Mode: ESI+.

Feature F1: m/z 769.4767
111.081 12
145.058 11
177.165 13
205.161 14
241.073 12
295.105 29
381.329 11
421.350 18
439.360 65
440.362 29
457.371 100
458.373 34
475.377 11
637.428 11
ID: Fragments: 457.371 C30H49O3+, 439.360 C30H47O2+, 421.350 C30H45O+, 295.105 C11H19O9+, 205.161 C14H21O+, 177.165 C13H21+. C41H69O13+; most likely C41H68O13 as [M+H]+. No structure assigned. Estimated probability 0.70. tR 259 s.

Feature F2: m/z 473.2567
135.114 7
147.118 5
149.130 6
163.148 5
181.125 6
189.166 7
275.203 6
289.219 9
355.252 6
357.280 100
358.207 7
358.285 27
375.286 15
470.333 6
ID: Ion formula probably C24H41O7S+. This scan alone may not settle the call. tR 261 s.

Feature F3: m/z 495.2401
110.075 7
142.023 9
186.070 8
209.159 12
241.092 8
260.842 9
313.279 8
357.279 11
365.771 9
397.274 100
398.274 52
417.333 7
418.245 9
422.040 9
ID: Fragment formulas: 397.274 C24H38NaO3+, 357.279 C22H38NaO2+. Ion formula probably C24H40NaO7S+. Estimated probability 0.66. tR 264 s.

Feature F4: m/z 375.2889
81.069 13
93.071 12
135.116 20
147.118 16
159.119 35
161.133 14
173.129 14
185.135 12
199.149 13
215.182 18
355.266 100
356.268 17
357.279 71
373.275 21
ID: Peaks explained: 357.279 C24H37O2+, 159.119 C12H15+. Ion formula probably C24H39O3+. Likely class: Steroids and steroid derivatives. Estimated probability 0.80. tR 266 s.

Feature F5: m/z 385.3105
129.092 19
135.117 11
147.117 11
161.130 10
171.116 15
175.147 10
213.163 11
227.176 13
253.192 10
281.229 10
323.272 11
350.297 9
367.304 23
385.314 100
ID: Peaks explained: 367.304 C26H39O+, 171.116 C13H15+, 129.092 C7H13O2+. Ion formula probably C26H41O2+. Estimated probability 0.80. tR 266 s.

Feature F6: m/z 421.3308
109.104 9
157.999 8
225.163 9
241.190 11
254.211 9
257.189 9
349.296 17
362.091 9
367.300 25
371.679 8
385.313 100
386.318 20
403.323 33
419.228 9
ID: Fragment formulas: 403.323 C26H43O3+, 385.313 C26H41O2+, 367.300 C26H39O+, 225.163 C17H21+. Ion formula probably C26H45O4+. Estimated probability 0.84. tR 268 s.
Chance of each structure for C26H44O4 [M+H]+: Obeticholic acid, CCC1C(O)C2C3CCC(C(C)CCC(=O)O)C3(C)CCC2C2(C)CCC(O)CC12: 0.15 | COC(=O)CCC(C)C1CCC2C3C(CCC12C)C1(C)CCC(O)CC1CC3(C)O: 0.09 | CCC1(O)CC2CC(O)CCC2(C)C2CCC3(C)C(C(C)CCC(=O)O)CCC3C21: 0.07 | CCC1C(O)C2C3CCC(C(C)CCC(=O)O)C3C(C)CC2C2(C)CCC(O)CC12: 0.07 | not listed: 0.62

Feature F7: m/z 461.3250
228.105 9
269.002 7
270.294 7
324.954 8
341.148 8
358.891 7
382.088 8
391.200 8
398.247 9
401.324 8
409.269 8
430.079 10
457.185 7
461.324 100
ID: Ion formula probably C28H45O5+. This scan alone may not settle the call. tR 268 s.

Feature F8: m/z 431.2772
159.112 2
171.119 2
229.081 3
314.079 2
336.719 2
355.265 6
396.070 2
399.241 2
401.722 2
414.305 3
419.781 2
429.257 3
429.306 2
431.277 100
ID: Ion formula C24H40NaO5+; adduct and structure open. This scan alone may not settle the call. tR 271 s.

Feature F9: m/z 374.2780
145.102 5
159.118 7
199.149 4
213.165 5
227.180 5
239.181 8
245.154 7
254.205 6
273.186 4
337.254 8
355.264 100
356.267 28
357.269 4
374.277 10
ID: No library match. Ranked ion formulas (unconfirmed): C22H36N3O2+ (score 0.17, explains 87%). Small ions: 159.118 C12H15+. tR 272 s.

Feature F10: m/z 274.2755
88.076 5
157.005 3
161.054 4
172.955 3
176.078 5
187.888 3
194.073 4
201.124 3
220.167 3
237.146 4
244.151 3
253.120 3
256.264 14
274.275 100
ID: Fragments: 256.264 C16H34NO+, 88.076 C4H10NO+. Ion formula probably C16H36NO2+. tR 274 s.

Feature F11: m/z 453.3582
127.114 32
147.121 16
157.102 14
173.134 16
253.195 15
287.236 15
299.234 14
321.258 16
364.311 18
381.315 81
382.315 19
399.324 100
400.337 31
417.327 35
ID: Fragments: 381.315 C27H41O+, 127.114 C8H15O+. Ion formula C27H49O5+; adduct and structure open. tR 274 s.

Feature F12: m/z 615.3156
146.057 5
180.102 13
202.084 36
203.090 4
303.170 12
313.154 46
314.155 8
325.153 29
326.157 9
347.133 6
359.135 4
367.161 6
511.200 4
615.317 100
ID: Tentatively Urobilinogen, CCC1=C(C)C(Cc2[nH]c(Cc3[nH]c(CC4NC(=O)C(C)=C4CC)c(C)c3CCC(=O)O)c(CCC(=O)O)c2C)NC1=O (C33H44N4O6, [M+Na]+). Likely class: Tetrapyrroles and derivatives. Estimated probability 0.64. tR 276 s.
Chance of each structure for C33H44N4O6 [M+Na]+: Urobilinogen, CCC1=C(C)C(Cc2[nH]c(Cc3[nH]c(CC4NC(=O)C(C)=C4CC)c(C)c3CCC(=O)O)c(CCC(=O)O)c2C)NC1=O: 0.64 | CCC1=C(C)C(Cc2[nH]c(Cc3[nH]c(CC4NC(=O)C(CC)=C4C)c(C)c3CCC(=O)O)c(CCC(=O)O)c2C)NC1=O: 0.09 | not listed: 0.27

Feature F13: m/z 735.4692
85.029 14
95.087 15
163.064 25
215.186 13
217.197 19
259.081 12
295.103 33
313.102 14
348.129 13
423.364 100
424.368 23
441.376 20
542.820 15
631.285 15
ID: Assigned ions: 441.376 C30H49O2+, 423.364 C30H47O+, 313.102 C25H13+, 295.103 C11H19O9+, 217.197 C16H25+, 95.087 C7H11+. Ion formula probably C41H67O11+. Estimated probability 0.83. tR 279 s.

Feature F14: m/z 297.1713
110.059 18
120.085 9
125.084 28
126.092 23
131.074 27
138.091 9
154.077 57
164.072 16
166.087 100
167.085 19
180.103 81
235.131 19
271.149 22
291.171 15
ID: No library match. Ranked ion formulas (unconfirmed): C17H21N4O+ (score 0.23, explains 66%). tR 281 s.

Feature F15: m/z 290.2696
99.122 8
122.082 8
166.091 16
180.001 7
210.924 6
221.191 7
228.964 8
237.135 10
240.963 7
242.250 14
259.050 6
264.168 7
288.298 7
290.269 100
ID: Ion formula probably C16H36NO3+. This scan alone may not settle the call. tR 283 s.

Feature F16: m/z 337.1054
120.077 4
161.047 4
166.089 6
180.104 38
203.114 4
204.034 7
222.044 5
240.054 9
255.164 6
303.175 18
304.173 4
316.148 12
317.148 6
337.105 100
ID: Ion formula C18H18NaO5+; adduct and structure open. Another ion of the same compound would help confirm this. tR 283 s.

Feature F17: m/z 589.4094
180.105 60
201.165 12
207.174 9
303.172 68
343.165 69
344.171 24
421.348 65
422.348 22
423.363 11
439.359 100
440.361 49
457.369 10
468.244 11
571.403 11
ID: Ion formula probably C35H57O7+. This scan alone may not settle the call. tR 288 s.

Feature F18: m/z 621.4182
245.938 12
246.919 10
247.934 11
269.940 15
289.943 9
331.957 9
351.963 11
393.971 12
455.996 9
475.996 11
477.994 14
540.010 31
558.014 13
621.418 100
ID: Ion formula probably C30H62NaO11+. Another ion of the same compound would help confirm this. Much of the strong signal is not assigned to this ion. tR 290 s.

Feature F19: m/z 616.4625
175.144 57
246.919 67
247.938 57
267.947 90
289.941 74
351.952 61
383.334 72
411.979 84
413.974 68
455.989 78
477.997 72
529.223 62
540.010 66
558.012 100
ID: Ion formula probably C30H66NO11+. This scan alone may not settle the call. Much of the strong signal is not assigned to this ion. tR 291 s.

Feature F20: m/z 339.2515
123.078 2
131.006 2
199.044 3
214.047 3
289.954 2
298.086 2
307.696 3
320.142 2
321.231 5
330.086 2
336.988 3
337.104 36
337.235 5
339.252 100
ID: Ion formula probably C18H36NaO4+. This scan alone may not settle the call. tR 294 s.

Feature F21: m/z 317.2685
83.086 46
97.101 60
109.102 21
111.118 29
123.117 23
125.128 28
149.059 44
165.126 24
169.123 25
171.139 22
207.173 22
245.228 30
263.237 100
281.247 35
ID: Fragment formulas: 263.237 C18H31O+, 97.101 C7H13+, 83.086 C6H11+. Ion formula probably C18H37O4+. Likely class: Fatty Acyls. Estimated probability 0.53. tR 295 s.
Chance of each structure for C18H36O4 [M+H]+: 10,18-dihydroxyoctadecanoic acid, O=C(O)CCCCCCCCC(O)CCCCCCCCO: 0.07 | 9,18-dihydroxyoctadecanoic acid, O=C(O)CCCCCCCC(O)CCCCCCCCCO: 0.03 | not listed: 0.90

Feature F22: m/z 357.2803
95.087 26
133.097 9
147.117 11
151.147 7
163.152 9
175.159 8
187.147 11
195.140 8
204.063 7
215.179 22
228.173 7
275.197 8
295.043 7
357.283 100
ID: Assigned ions: 215.179 C16H23+, 195.140 C12H19O2+, 151.147 C11H19+, 147.117 C11H15+, 95.087 C7H11+. Ion formula probably C24H37O2+. tR 295 s.

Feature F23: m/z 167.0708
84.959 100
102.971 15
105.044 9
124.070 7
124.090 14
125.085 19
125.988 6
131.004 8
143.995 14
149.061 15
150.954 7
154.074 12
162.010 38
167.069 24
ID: Ion formula probably C9H11O3+. Much of the strong signal is not assigned to this ion. tR 301 s.

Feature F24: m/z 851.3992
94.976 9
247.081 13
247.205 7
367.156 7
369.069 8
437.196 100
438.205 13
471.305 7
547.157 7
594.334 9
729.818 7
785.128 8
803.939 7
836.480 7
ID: Ion formula probably C48H60NaO12+. This scan alone may not settle the call. Estimated probability 0.77. tR 303 s.

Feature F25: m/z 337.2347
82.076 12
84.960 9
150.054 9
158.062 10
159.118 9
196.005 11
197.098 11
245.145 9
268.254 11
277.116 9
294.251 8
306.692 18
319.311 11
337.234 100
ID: Ion formula probably C18H34NaO4+. Another ion of the same compound would help confirm this. tR 307 s.

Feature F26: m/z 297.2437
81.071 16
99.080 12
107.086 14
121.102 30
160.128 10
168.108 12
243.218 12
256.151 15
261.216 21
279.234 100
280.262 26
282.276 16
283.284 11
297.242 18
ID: Peaks explained: 279.234 C18H31O2+, 121.102 C9H13+, 107.086 C8H11+, 81.071 C6H9+. Ion formula C18H33O3+; adduct and structure open. Estimated probability 0.91. tR 308 s.

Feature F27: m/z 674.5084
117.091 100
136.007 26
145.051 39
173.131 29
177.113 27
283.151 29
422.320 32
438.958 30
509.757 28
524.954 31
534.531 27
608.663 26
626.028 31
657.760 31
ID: Ion formula probably C33H72NO12+. This scan alone may not settle the call. Much of the strong signal is not assigned to this ion. tR 309 s.

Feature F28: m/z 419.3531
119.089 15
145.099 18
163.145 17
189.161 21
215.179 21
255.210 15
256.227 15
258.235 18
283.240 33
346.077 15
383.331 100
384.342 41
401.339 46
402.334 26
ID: Fragments: 383.331 C27H43O+, 215.179 C16H23+. Ion formula C27H47O3+; adduct and structure open. tR 309 s.

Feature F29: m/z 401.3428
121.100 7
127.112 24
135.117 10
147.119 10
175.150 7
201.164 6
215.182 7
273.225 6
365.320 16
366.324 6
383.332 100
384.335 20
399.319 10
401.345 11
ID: Assigned ions: 383.332 C27H43O+, 365.320 C27H41+, 215.182 C16H23+, 147.119 C11H15+, 135.117 C10H15+, 127.112 C8H15O+. Tentatively 24-oxocholesterol (LMST01010133), CC(C)C(=O)CCC(C)C1CCC2C3CC=C4CC(O)CCC4(C)C3CCC12C or a related isomer (C27H44O2, [M+H]+). Likely class: Steroids and steroid derivatives. Estimated probability 0.56. tR 315 s.
Chance of each structure for C27H44O2 [M+H]+: 24-oxocholesterol (LMST01010133), CC(C)C(=O)CCC(C)C1CCC2C3CC=C4CC(O)CCC4(C)C3CCC12C: 0.26 | not listed: 0.74

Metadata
Source: Homo sapiens
MS platform: impact
Time: day 2
Clinical group: healthy
Extract: ethanol-water (9:1)
Method: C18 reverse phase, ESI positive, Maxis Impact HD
Material: feces
Project: Malawi Legume Study
Accession: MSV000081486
